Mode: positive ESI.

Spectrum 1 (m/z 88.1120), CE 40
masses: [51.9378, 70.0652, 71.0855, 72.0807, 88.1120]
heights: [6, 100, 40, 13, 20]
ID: C5H14N+; most likely C5H13N as [M+H]+. No structure assigned. The spectrum may be mixed. Retention 1504 s.

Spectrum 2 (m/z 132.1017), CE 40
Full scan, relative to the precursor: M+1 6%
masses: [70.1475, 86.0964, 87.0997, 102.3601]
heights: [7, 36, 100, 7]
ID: The ion is C6H14NO2+. Much of the strong signal is not assigned to this ion. Retention 1508 s.

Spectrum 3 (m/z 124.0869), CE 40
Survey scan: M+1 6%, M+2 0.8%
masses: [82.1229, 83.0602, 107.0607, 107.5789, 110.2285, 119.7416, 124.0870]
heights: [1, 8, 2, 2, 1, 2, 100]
label: [null, "C4H7N2+", "C6H7N2+", null, null, null, "C6H10N3+ precursor"]
ID: The ion is C6H10N3+. A better scan would help confirm this. Retention 1501 s.

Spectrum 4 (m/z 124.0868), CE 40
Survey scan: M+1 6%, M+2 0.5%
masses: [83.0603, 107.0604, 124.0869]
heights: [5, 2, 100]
label: ["C4H7N2+", "C6H7N2+", "C6H10N3+ precursor"]
ID: The ion is C6H10N3+. A better scan would help confirm this. Retention 1512 s.

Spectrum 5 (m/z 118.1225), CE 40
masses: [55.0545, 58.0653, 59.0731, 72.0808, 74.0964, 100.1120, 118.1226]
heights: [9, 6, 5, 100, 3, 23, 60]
label: ["C4H7+", "C3H8N+", null, "C4H10N+", null, "C6H14N+", "C6H16NO+ precursor"]
ID: [M+H]+ of C6H15NO, probably N,N-Diethylethanolamine, CCN(CC)CCO. Class: Organonitrogen compounds. The spectrum may be mixed. Retention 1508 s.
Structure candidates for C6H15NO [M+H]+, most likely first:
N,N-Diethylethanolamine, CCN(CC)CCO (81%)
not listed (19%)

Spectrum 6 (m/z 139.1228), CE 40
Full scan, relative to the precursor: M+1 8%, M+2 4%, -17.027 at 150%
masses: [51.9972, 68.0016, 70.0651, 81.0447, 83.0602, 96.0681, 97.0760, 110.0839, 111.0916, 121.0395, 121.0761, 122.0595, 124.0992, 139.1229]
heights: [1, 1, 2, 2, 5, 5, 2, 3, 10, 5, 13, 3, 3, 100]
label: [null, null, "C4H8N+", "C4H5N2+", "C4H7N2+", null, "C5H9N2+", null, "C6H11N2+", null, null, null, null, "C8H15N2+ precursor"]
ID: C8H15N2+; most likely C8H14N2 as [M+H]+. No structure assigned. Retention 1507 s.
Structure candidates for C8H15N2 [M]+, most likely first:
C4mim, CCCCn1cc[n+](C)c1 (12%)
1,3-diethyl-2-methylimidazol-1-ium, CCn1cc[n+](CC)c1C (9%)
not listed (79%)

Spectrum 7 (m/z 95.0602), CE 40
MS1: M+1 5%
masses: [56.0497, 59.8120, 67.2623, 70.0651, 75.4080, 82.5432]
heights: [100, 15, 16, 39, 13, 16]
label: ["C3H6N+", null, null, null, null, null]
ID: The ion is C5H7N2+. Retention 1510 s.

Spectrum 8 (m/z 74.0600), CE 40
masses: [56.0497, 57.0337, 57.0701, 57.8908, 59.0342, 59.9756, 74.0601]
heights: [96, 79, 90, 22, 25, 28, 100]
label: ["C3H6N+", "C3H5O+", null, null, null, null, "C3H8NO+ precursor"]
ID: The ion is C3H8NO+. A better scan would help confirm this. The spectrum may be mixed. Retention 1505 s.
Structure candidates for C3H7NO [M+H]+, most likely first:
Propanamide, CCC(N)=O (34%)
Aminoacetone, CC(=O)CN (13%)
N-Methylacetamide, CNC(C)=O (8%)
not listed (45%)

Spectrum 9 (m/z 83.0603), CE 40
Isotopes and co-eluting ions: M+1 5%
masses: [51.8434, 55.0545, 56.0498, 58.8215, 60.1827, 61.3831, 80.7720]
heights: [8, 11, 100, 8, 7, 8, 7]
label: [null, null, "C3H6N+", null, null, null, null]
ID: C4H7N2+; most likely C4H6N2 as [M+H]+. No structure assigned. A better scan would help confirm this. Retention 1503 s.
Structure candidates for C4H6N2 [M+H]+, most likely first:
Fomepizole, Cc1cn[nH]c1 (31%)
1-Methylimidazole, Cn1ccnc1 (6%)
2-Methylimidazole, Cc1ncc[nH]1 (4%)
not listed (59%)

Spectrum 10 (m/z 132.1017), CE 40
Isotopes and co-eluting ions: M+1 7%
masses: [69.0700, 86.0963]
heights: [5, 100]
label: ["C5H9+", "C5H12N+"]
ID: C6H14NO2+; most likely C6H13NO2 as [M+H]+. No structure assigned. Retention 1512 s.
Structure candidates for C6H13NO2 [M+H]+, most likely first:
Leucine, CC(C)CC(N)C(=O)O (36%)
Isoleucine, CCC(C)C(N)C(=O)O (9%)
Norleucine, CCCCC(N)C(=O)O (3%)
not listed (52%)

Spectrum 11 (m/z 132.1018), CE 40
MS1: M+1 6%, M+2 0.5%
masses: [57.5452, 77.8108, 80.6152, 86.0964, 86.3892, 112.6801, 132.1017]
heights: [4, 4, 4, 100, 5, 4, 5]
label: [null, null, null, "C5H12N+", null, null, "C6H14NO2+ precursor"]
ID: C6H14NO2+; most likely C6H13NO2 as [M+H]+. No structure assigned. Class: Carboxylic acids and derivatives. A better scan would help confirm this. Retention 1502 s.
Structure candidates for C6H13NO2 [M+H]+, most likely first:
Leucine, CC(C)CC(N)C(=O)O (32%)
Isoleucine, CCC(C)C(N)C(=O)O (8%)
Norleucine, CCCCC(N)C(=O)O (3%)
not listed (57%)

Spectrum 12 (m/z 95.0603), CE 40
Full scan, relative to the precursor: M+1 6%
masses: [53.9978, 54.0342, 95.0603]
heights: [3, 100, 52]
label: [null, "C3H4N+", "C5H7N2+ precursor"]
ID: The ion is C5H7N2+. Retention 1512 s.

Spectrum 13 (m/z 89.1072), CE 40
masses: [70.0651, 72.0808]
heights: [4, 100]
label: [null, "C4H10N+"]
ID: [M+H]+ of C4H12N2; best candidate, uncertain: Putrescine, NCCCCN. Class: Organonitrogen compounds. The spectrum may be mixed. Retention 1511 s.
Structure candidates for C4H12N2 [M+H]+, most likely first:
Putrescine, NCCCCN (67%)
not listed (33%)

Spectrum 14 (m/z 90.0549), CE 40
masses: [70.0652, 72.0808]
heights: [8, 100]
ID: The ion is C3H8NO2+. Much of the strong signal is not assigned to this ion. The spectrum may be mixed. Retention 1507 s.

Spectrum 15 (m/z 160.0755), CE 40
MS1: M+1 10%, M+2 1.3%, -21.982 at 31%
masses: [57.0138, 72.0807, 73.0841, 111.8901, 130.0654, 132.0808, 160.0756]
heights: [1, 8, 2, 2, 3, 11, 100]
label: [null, null, null, null, "C9H8N+ indolylmethyl (quinolinium)", "C9H10N+", "C10H10NO+ precursor"]
ID: [M+H]+ of C10H9NO, probably Indole-3-acetaldehyde, O=CCc1c[nH]c2ccccc12. Retention 1508 s.
Structure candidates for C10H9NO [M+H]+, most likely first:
Indole-3-acetaldehyde, O=CCc1c[nH]c2ccccc12 (75%)
not listed (25%)

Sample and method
Organism: Mus musculus
Instrument: Thermo Q Exactive Orbitrap
Preparation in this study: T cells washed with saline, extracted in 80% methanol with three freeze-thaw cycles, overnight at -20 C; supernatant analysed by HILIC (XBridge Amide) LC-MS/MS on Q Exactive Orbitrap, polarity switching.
Extract: 80% methanol
Material: T cells
Run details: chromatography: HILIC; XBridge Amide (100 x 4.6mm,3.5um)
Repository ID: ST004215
